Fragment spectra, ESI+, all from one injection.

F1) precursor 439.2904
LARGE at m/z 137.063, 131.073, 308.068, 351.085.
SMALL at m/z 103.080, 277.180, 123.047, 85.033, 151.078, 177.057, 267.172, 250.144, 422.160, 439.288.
No confident formula. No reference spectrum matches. RT = 4.9 min

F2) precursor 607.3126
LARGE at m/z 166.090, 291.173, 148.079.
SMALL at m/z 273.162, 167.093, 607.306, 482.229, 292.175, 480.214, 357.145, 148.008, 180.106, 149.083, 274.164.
Likely formula C33H42N4O7 ([M+H]+, ion C33H43N4O7+). Some main peaks are unassigned, so the spectrum may be mixed. RT = 5.0 min

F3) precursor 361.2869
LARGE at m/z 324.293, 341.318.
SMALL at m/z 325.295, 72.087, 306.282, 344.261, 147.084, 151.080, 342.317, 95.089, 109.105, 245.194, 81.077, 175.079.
The ion is C22H37N2O2+. A better scan would help confirm this. Some main peaks are unassigned, so the spectrum may be mixed. RT = 5.1 min

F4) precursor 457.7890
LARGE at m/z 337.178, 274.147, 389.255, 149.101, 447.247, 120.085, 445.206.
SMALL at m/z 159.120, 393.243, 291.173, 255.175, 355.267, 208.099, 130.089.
No confident formula. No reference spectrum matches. RT = 5.2 min

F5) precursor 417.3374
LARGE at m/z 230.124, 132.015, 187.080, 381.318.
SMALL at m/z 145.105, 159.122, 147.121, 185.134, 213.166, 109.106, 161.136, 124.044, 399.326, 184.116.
The ion is C27H45O3+. Some main peaks are unassigned, so the spectrum may be mixed. RT = 5.0 min

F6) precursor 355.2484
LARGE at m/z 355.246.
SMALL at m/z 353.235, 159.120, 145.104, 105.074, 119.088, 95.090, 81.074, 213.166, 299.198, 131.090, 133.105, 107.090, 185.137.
No confident formula. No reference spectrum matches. RT = 4.9 min

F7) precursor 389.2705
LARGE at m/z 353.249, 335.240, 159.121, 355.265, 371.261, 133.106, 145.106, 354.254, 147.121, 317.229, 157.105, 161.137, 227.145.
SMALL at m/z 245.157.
Tentatively CC(CCC(=O)O)C1CCC2C3C(=O)C(O)C4CC(O)CCC4(C)C3CCC12C or a related isomer (C24H38O5, [M+H-H2O]+). RT = 5.1 min

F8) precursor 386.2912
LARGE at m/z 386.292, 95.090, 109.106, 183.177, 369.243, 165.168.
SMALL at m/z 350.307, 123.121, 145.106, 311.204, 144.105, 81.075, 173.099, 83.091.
The ion is C21H40NO5+. A better scan would help confirm this. Some main peaks are unassigned, so the spectrum may be mixed. RT = 5.5 min

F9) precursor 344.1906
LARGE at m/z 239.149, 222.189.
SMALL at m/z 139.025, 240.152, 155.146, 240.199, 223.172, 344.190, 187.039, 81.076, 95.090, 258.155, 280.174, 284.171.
Ion formula probably C17H30NO4S+. (p = 0.57). RT = 5.3 min.
Annotated peaks: m/z 222.189 C14H24NO+; m/z 223.172 C14H23O2+; m/z 239.149 C14H23OS+; m/z 240.199 C14H26NO2+; m/z 258.155 C13H24NO2S+; m/z 280.174 C16H26NOS+; m/z 344.190 C17H30NO4S+ precursor

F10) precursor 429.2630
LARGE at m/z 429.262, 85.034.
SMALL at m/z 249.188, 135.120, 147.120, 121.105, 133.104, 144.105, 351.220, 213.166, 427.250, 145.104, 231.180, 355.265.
Ion formula probably C24H38NaO5+. RT = 5.1 min

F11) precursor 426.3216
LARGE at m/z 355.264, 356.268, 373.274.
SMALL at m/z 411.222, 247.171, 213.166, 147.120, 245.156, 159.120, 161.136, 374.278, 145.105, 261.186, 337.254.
Likely cholic acid, CC(CCC(=O)O)C1CCC2C3C(O)CC4CC(O)CCC4(C)C3CC(O)C12C or a close isomer (C24H40O5, [M+NH4]+). Likely class: Steroids and steroid derivatives. A better scan would help confirm this. (p = 0.71). RT = 5.4 min.
Ranked candidates for C24H40O5 [M+NH4]+: cholic acid, CC(CCC(=O)O)C1CCC2C3C(O)CC4CC(O)CCC4(C)C3CC(O)C12C: 10%; 1,3,12-Trihydroxycholan-24-oic acid, CC(CCC(=O)O)C1CCC2C3CCC4CC(O)CC(O)C4(C)C3CC(O)C12C: 5%; CC(CCC(=O)O)C1CC(O)C2C3CCC4CC(O)CCC4(C)C3C(O)CC12C: 3%; none of these: 82%
Annotated peaks: m/z 147.120 C11H15+; m/z 213.166 C16H21+; m/z 337.254 C24H33O+; m/z 355.264 C24H35O2+; m/z 373.274 C24H37O3+

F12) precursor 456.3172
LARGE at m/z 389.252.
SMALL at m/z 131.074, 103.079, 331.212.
Ion formula probably C21H46NO9+. A better scan would help confirm this. RT = 4.8 min

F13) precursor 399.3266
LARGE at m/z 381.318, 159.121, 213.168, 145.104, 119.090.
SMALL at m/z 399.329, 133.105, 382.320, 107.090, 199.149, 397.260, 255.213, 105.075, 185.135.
The ion is C27H43O2+. A better scan would help confirm this. Some main peaks are unassigned, so the spectrum may be mixed. RT = 4.9 min

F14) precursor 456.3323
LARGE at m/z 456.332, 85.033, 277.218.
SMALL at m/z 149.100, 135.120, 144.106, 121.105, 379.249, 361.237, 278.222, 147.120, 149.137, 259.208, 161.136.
Ion formula probably C25H46NO6+. RT = 5.6 min

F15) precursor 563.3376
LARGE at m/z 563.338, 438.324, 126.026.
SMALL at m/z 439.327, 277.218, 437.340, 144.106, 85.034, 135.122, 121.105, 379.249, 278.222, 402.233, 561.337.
Likely formula C27H50N2O8S ([M+H]+, ion C27H51N2O8S+). (p = 0.70). RT = 5.1 min.
Ranked candidates for C27H50N2O8S [M+H]+: C[N+](C)(C)CC(CC(=O)[O-])OC(=O)CCCCCCCC=CCCCCCCCC(=O)NCCS(=O)(=O)O (in silico): 18%; none of these: 82%
Annotated peaks: m/z 277.218 C18H29O2+; m/z 402.233 C20H36NO5S+; m/z 437.340 C25H45N2O4+; m/z 438.324 C25H44NO5+; m/z 563.338 C27H51N2O8S+ precursor

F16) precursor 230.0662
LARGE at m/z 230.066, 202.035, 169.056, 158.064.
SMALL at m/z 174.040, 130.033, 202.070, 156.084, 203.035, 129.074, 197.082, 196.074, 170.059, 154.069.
Ion formula probably C13H12NOS+. This spectrum alone may not be enough to confirm it. (p = 0.71). RT = 5.6 min.
Annotated peaks: m/z 130.033 C5H8NOS+; m/z 174.040 C10H8NS+; m/z 202.035 C11H8NOS+; m/z 202.070 C12H12NS+; m/z 230.066 C13H12NOS+ precursor

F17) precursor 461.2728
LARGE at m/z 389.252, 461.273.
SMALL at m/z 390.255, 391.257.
Likely formula C21H42O9 ([M+Na]+, ion C21H42NaO9+). A better scan would help confirm this. (p = 0.91). RT = 4.8 min.
Ranked candidates for C21H42O9 [M+Na]+: CCCCCCOCCOCCOCCOCCOCCOCCOCCC(=O)O: 35%; CC(O)COC(C)COC(C)COC(C)COC(C)COC(C)COCCC(=O)O: 15%; none of these: 50%

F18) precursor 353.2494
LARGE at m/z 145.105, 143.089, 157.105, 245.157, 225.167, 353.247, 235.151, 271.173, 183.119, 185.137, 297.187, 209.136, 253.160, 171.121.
Mass differences fit C4H8 to 297.187. No confident formula. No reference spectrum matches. RT = 5.1 min

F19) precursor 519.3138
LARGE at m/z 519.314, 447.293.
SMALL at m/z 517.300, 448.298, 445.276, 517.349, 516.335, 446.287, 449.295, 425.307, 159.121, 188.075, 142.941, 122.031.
Ion formula probably C24H48NaO10+. A better scan would help confirm this. RT = 5.3 min

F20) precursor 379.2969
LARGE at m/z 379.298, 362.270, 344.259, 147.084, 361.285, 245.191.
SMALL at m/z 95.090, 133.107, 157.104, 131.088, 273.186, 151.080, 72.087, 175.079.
Ion formula probably C22H39N2O3+. RT = 5.0 min

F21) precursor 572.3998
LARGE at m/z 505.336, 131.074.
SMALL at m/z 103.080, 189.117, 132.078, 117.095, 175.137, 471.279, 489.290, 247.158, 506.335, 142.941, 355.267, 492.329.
The ion is C27H58NO11+. A better scan would help confirm this. RT = 5.5 min

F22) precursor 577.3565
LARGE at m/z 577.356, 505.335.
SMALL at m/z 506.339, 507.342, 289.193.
Likely formula C27H54O11 ([M+Na]+, ion C27H54NaO11+). Likely class: Organooxygen compounds. Another ion of the same compound would help confirm this. (p = 0.89). RT = 5.5 min.
Annotated peaks: m/z 505.335 C24H50NaO9+; m/z 577.356 C27H54NaO11+ precursor

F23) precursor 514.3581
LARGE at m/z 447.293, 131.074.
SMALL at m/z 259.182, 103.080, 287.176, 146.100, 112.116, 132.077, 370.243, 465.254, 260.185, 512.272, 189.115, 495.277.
Ion formula probably C24H52NO10+. A better scan would help confirm this. RT = 5.2 min

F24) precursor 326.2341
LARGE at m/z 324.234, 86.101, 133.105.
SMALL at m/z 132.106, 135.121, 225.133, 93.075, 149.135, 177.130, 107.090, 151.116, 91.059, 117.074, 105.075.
No confident formula. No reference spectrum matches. RT = 5.0 min

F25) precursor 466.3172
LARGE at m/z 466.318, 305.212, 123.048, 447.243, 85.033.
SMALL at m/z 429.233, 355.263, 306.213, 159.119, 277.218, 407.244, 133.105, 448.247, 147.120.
The ion is C26H44NO6+. RT = 5.3 min

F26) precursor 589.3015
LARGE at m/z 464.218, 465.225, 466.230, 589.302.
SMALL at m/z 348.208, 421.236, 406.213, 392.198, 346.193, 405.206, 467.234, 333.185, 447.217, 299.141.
Likely formula C33H40N4O6 ([M+H]+, ion C33H41N4O6+). Likely class: Tetrapyrroles and derivatives. (p = 0.87). RT = 4.8 min.
Ranked candidates for C33H40N4O6 [M+H]+: CC=C1C(=CC2=NC(=Cc3[nH]c(CC4NC(=O)C(CC)=C4C)c(C)c3CCC(=O)O)C(CCC(=O)O)=C2C)NC(=O)C1C (in silico): 13%; none of these: 87%
Annotated peaks: m/z 333.185 C18H25N2O4+; m/z 405.206 C21H29N2O6+; m/z 421.236 C22H33N2O6+; m/z 464.218 C26H30N3O5+; m/z 465.225 C30H29N2O3+; m/z 589.302 C33H41N4O6+ precursor

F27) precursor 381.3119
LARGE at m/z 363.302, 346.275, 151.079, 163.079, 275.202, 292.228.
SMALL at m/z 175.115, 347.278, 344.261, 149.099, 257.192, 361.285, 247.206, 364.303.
Ion formula probably C22H41N2O3+. A better scan would help confirm this. (p = 0.68). RT = 5.3 min.
Annotated peaks: m/z 163.079 C10H11O2+; m/z 175.115 C12H15O+; m/z 292.228 C18H30NO2+; m/z 346.275 C22H36NO2+; m/z 363.302 C22H39N2O2+

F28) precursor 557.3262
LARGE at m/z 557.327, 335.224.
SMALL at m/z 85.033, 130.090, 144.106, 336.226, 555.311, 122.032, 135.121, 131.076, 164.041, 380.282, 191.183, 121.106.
No confident formula. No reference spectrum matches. RT = 5.7 min

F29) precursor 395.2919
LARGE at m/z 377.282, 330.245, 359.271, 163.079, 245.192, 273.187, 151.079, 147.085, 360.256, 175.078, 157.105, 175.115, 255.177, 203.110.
Mass differences fit H2O to 377.282, H2O + NH3 to 360.256, 2 H2O to 359.271. No confident formula. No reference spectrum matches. RT = 5.0 min

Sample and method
Organism: Mus musculus
Instrument: impact
Preparation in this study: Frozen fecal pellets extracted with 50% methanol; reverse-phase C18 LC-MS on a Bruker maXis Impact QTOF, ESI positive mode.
Method: LC-MS C18 positive ESI, maXis Impact
Time: day 7 post-infection
Material: feces
Infection phase: post
Latitude and longitude as deposited: 32.84 N, 117.26 W
Treatment: Trypanosoma cruzi infection (CL+Luc)
Extract: 50% methanol
Health: Chagas disease (infected)
Accession: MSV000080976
